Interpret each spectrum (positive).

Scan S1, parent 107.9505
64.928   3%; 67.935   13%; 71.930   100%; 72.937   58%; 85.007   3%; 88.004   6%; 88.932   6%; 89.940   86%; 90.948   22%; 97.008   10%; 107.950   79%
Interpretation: Reads as inorganic or metal-containing ion. Retention time: 12.3 min.

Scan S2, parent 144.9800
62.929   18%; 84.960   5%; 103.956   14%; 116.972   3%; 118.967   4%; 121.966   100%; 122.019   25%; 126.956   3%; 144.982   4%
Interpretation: Reads as inorganic or metal-containing ion. Retention time: 12.4 min.

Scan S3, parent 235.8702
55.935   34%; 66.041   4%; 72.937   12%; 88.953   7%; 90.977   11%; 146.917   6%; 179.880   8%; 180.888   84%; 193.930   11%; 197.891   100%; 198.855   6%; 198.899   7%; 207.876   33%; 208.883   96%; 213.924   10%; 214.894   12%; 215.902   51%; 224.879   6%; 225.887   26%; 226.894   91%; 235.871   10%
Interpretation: Reads as inorganic or metal-containing ion. Retention time: 12.5 min.

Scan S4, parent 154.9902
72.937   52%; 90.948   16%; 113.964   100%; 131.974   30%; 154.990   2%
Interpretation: Reads as inorganic or metal-containing ion. Retention time: 12.4 min.

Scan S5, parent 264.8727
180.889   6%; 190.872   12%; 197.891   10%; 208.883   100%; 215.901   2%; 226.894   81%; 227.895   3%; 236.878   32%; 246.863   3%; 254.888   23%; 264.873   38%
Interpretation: Reads as inorganic or metal-containing ion. Retention time: 12.5 min.

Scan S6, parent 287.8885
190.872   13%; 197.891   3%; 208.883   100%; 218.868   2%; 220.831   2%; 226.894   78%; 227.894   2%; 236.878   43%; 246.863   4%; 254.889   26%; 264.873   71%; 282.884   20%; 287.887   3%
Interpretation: Reads as inorganic or metal-containing ion. Retention time: 12.4 min.

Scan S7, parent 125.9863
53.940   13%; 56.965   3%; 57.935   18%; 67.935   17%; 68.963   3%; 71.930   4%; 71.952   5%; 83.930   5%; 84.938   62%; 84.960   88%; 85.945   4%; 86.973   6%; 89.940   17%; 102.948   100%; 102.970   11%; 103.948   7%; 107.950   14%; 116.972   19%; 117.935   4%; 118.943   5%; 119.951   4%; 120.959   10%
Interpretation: Reads as inorganic or metal-containing ion. Retention time: 12.5 min.

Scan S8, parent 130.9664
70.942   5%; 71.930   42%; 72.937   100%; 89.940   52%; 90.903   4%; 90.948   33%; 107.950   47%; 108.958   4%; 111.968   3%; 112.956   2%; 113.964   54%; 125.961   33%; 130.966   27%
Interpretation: Reads as inorganic or metal-containing ion. Retention time: 12.4 min.

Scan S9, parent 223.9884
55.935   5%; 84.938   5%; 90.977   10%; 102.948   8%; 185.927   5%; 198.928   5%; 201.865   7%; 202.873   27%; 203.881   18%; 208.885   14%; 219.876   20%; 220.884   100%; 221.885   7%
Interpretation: Reads as inorganic or metal-containing ion. Retention time: 12.4 min.

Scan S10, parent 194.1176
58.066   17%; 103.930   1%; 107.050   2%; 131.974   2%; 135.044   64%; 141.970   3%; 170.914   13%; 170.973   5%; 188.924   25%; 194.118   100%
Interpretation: [M]+ of C11H16NO2; a weak lead is (4-carboxyphenyl)methyl-trimethylazanium, C[N+](C)(C)Cc1ccc(C(=O)O)cc1 or something close to it. Likely class: Benzene and substituted derivatives. Retention time: 12.4 min.
Peak assignments: 58.066 C3H8N+ (loss of C8H8O2) | 135.044 C8H7O2+ (loss of C3H9N) | 194.118 C11H16NO2+ (precursor)
Ranked candidates for C11H16NO2 [M]+: (4-carboxyphenyl)methyl-trimethylazanium, C[N+](C)(C)Cc1ccc(C(=O)O)cc1 0.40 | (3-carboxyphenyl)methyl-trimethylazanium, C[N+](C)(C)Cc1cccc(C(=O)O)c1 0.03 | something else 0.57

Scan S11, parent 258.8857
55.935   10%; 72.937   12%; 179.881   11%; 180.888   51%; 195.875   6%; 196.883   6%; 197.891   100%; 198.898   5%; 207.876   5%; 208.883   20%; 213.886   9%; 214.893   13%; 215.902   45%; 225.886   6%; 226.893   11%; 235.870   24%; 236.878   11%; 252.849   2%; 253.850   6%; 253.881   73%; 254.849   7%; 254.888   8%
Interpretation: Reads as inorganic or metal-containing ion. Retention time: 12.4 min.

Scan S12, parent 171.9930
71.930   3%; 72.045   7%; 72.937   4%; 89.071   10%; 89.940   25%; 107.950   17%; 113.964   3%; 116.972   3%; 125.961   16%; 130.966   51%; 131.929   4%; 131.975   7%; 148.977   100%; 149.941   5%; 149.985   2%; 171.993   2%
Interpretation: Reads as inorganic or metal-containing ion. Retention time: 12.5 min.

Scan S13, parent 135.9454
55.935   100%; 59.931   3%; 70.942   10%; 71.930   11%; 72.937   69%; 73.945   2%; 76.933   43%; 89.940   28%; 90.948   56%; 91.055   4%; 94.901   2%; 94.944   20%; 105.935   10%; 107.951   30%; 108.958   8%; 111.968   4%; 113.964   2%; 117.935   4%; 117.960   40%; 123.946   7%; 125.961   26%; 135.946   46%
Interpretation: Reads as inorganic or metal-containing ion. Retention time: 12.5 min.

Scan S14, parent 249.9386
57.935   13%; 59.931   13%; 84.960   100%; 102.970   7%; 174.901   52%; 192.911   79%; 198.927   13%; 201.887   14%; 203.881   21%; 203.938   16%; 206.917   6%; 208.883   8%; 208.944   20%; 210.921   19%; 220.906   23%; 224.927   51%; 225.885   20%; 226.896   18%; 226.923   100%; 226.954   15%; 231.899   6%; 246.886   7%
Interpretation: Reads as inorganic or metal-containing ion. Retention time: 12.3 min.

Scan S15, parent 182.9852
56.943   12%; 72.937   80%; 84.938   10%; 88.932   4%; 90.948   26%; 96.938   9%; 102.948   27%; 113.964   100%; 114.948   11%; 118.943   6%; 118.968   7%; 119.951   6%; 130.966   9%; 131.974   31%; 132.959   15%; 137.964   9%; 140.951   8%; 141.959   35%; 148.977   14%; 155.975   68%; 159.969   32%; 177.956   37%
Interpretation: Reads as inorganic or metal-containing ion. Retention time: 12.4 min.

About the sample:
Sample origin: Mus musculus
Mass spectrometer: Q Exactive
Preparation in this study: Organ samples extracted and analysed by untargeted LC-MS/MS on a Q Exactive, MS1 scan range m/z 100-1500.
Sex: female
Data set: ABX 3D Mouse Plates 22-28
